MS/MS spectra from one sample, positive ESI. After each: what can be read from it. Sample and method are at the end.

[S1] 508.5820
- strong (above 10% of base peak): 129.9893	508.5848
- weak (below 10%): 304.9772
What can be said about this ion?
Ion formula probably C35H74N+. A better scan would help confirm this. Eluted at 708 s.

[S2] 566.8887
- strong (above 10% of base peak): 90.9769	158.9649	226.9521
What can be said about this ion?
Likely inorganic or metal-containing ion. (p = 0.80). Eluted at 688 s.

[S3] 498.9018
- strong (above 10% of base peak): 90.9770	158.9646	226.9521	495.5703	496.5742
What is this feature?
Likely inorganic or metal-containing ion. (p = 0.80). Eluted at 706 s.

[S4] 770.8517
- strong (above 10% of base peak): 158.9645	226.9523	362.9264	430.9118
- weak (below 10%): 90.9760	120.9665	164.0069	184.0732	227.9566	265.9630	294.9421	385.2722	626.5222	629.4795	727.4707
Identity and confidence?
Probably not a sample metabolite as such: salt cluster ion, C11H7O18F6Na10+. A better scan would help confirm this. (p = 0.88). Eluted at 712 s.

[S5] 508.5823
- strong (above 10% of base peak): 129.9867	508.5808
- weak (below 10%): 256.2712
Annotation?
Ion formula probably C35H74N+. A better scan would help confirm this. Eluted at 709 s.

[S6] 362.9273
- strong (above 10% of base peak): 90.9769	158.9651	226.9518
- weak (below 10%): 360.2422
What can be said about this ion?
Likely inorganic or metal-containing ion. (p = 0.80). Eluted at 705 s.

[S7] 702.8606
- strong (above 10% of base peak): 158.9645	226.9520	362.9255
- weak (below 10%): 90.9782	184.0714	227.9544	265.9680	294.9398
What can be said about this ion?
Probably not a sample metabolite as such: salt cluster ion, C7H14O21P2Na9+. A better scan would help confirm this. (p = 0.80). Eluted at 698 s.

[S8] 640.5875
- strong (above 10% of base peak): 255.2318 [C16H31O2+]	256.2373	265.9630	283.2644 [C18H35O2+]	284.2683	311.2947 [C20H39O2+]	640.5907 [precursor]
- weak (below 10%): 129.9868	158.9633	226.9493	262.2573	310.2793	312.2968	638.5822
What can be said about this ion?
Ion formula probably C39H78NO5+. Eluted at 703 s.

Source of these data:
Organism or sample type: Mus musculus
Instrument: impact
Study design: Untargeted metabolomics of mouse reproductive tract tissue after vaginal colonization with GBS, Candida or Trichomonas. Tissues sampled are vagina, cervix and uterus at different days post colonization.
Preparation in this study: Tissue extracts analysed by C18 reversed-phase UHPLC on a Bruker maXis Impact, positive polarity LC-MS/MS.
Method: C18 RP-UHPLC positive maXis Impact
Material: uterus
